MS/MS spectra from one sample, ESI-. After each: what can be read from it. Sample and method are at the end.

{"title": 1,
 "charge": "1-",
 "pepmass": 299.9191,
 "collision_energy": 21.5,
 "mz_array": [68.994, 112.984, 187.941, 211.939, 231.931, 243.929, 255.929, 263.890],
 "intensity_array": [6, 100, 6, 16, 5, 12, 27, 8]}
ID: Reads as inorganic or metal-containing ion. Eluted at 33.5 min.

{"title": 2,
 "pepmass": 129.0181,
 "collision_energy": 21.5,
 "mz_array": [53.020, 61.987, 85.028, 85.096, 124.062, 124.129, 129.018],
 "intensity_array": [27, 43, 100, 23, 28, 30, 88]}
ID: Reads as inorganic or metal-containing ion. A better scan would help confirm this. The spectrum may be mixed. Eluted at 33.6 min.

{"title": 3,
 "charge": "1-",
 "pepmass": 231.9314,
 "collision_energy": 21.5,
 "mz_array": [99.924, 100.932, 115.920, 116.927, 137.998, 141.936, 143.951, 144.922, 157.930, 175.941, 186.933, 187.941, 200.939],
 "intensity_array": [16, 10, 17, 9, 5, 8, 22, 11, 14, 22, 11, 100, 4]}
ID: Reads as inorganic or metal-containing ion. Eluted at 33.5 min.

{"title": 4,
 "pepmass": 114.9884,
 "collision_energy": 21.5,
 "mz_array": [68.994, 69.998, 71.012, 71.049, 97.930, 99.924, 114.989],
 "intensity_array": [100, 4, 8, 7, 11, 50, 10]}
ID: Reads as inorganic or metal-containing ion. A better scan would help confirm this. The spectrum may be mixed. Eluted at 33.5 min.

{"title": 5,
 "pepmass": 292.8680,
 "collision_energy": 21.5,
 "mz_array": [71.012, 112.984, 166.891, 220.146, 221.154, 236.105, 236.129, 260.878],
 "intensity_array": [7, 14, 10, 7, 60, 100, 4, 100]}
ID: Reads as inorganic or metal-containing ion. A better scan would help confirm this. The spectrum may be mixed. Eluted at 33.5 min.

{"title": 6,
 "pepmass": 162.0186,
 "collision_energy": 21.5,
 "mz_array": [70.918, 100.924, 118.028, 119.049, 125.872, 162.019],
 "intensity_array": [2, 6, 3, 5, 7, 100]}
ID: Reads as inorganic or metal-containing ion. Eluted at 33.5 min.

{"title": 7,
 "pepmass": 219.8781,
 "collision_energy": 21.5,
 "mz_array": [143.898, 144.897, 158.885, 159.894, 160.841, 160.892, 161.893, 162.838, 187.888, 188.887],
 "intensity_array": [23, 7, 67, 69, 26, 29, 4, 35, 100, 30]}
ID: Reads as inorganic or metal-containing ion. Eluted at 33.5 min.

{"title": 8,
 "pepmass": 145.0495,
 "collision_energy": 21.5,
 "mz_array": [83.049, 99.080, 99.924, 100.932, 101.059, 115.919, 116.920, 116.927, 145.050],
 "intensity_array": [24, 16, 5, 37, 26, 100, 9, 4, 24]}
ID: Reads as inorganic or metal-containing ion. A better scan would help confirm this. The spectrum may be mixed. Eluted at 33.5 min.

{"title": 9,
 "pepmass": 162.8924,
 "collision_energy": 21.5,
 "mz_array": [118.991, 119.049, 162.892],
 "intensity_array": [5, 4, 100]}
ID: Reads as inorganic or metal-containing ion. A better scan would help confirm this. Eluted at 33.6 min.

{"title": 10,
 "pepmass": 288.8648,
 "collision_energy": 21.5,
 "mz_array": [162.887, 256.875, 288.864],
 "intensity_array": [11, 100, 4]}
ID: Reads as inorganic or metal-containing ion. A better scan would help confirm this. Eluted at 33.5 min.

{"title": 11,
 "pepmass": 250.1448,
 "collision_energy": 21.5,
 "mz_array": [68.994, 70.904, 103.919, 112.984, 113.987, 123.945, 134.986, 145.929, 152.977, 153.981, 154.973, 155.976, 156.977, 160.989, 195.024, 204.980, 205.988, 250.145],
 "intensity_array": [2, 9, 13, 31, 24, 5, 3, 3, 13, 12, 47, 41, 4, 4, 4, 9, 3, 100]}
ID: Reads as inorganic or metal-containing ion. The spectrum may be mixed. Eluted at 33.5 min.

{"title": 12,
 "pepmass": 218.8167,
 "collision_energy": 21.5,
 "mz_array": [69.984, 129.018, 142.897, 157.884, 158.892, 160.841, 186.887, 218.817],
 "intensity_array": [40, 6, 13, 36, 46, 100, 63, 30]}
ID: Reads as inorganic or metal-containing ion. The spectrum may be mixed. Eluted at 33.5 min.

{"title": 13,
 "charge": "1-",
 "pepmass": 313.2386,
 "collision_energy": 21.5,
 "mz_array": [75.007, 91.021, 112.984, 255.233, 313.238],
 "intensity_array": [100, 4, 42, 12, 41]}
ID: C18H33O4-; most likely C18H34O4 as [M-H]-. No structure assigned. Some main peaks are unassigned, so the spectrum may be mixed. Eluted at 33.5 min.

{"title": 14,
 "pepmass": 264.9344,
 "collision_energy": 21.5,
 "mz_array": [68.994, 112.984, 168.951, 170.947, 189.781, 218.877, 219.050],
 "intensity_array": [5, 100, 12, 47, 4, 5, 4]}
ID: Reads as inorganic or metal-containing ion. Eluted at 33.5 min.

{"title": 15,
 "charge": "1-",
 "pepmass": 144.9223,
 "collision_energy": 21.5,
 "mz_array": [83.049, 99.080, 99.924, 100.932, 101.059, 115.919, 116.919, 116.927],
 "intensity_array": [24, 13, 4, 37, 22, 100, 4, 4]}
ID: Reads as inorganic or metal-containing ion. Eluted at 33.5 min.

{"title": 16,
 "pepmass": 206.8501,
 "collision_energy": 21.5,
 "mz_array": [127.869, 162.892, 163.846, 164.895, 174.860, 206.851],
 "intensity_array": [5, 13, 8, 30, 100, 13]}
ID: Reads as inorganic or metal-containing ion. The spectrum may be mixed. Eluted at 33.5 min.

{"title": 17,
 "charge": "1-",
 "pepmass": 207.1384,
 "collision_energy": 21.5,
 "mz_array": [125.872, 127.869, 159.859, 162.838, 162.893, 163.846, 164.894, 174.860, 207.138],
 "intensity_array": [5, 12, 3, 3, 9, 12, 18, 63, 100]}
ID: Ion formula C13H19O2-; adduct and structure open. May be an in-source fragment. The spectrum may be mixed. Eluted at 33.5 min.

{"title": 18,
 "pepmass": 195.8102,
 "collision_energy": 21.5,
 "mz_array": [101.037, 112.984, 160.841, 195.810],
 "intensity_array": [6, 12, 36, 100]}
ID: Reads as inorganic or metal-containing ion. Eluted at 33.5 min.

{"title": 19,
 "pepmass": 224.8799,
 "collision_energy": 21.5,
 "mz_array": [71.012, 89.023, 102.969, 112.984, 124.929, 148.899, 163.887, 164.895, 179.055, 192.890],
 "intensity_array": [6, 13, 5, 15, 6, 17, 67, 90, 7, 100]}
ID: Reads as inorganic or metal-containing ion. Eluted at 33.5 min.

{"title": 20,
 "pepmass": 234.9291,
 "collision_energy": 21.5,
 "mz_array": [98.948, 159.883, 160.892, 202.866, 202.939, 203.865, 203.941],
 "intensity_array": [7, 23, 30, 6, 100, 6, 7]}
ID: Reads as inorganic or metal-containing ion. Eluted at 33.6 min.

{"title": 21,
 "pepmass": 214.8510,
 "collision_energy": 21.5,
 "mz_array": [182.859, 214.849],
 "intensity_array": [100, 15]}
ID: Reads as inorganic or metal-containing ion. A better scan would help confirm this. The spectrum may be mixed. Eluted at 33.6 min.

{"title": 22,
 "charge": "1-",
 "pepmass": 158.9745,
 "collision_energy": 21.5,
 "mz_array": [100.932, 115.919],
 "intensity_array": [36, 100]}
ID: Reads as inorganic or metal-containing ion. Eluted at 33.5 min.

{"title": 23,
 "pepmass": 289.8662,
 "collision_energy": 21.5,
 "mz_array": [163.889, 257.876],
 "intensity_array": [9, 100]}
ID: Reads as inorganic or metal-containing ion. A better scan would help confirm this. Eluted at 33.5 min.

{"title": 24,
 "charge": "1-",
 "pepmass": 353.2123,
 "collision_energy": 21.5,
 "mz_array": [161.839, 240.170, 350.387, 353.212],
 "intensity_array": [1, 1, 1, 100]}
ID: Tentative composition C23H29O3-. A better scan would help confirm this. Eluted at 33.5 min.

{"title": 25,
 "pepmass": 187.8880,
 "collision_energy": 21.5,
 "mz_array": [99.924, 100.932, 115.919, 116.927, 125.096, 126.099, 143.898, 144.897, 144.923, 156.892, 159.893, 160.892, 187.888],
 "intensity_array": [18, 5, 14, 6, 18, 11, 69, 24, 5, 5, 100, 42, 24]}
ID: Reads as inorganic or metal-containing ion. Eluted at 33.5 min.

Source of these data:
Organism or sample type: Solanum lycopersicum
Acquired on: Thermo Q Exactive Plus Orbitrap
Sample: strain: Moneymaker; material: roots; method: C30 reversed phase, negative mode; treatment: hypoxia (48 h waterlogging); extract: isopropanol/chloroform/methanol lipid extraction
Data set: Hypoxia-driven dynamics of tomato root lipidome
